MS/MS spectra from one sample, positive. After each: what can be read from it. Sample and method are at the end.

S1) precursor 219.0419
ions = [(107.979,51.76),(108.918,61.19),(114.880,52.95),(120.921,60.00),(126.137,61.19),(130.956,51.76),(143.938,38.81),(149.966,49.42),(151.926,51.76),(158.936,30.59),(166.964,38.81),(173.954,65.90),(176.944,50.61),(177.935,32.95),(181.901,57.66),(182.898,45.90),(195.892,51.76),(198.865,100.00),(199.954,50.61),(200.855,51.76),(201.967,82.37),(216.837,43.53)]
Likely inorganic or metal-containing ion. Eluted at 0.2 min.

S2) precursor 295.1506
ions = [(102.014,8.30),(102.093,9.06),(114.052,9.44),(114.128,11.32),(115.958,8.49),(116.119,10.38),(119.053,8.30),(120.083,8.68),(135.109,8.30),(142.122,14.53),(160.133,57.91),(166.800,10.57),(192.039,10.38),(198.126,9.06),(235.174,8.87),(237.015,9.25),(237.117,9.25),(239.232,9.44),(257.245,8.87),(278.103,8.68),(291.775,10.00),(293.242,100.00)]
Best ion formula, uncertain: C11H23N2O7+. The call may need more than this one scan. Eluted at 1.8 min.

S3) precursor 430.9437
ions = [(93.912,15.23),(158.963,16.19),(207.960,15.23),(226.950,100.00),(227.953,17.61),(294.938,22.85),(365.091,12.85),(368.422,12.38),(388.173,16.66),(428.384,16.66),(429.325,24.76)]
Likely inorganic or metal-containing ion. Eluted at 10.0 min.

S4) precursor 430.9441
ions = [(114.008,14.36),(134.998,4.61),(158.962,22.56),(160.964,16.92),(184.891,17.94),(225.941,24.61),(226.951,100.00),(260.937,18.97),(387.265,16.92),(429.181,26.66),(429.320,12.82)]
Likely inorganic or metal-containing ion. Eluted at 10.1 min.

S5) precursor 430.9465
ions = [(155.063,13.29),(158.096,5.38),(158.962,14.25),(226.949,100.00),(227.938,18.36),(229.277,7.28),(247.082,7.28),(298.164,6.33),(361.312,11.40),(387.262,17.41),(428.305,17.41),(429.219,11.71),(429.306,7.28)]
Likely inorganic or metal-containing ion. A better scan would help confirm this. Eluted at 10.1 min.

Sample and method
Species: Homo sapiens
Acquired on: maXis
Clinical group: healthy
Method: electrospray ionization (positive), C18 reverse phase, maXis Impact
Extract: ethanol-water (1:1)
Material: skin swab
Project: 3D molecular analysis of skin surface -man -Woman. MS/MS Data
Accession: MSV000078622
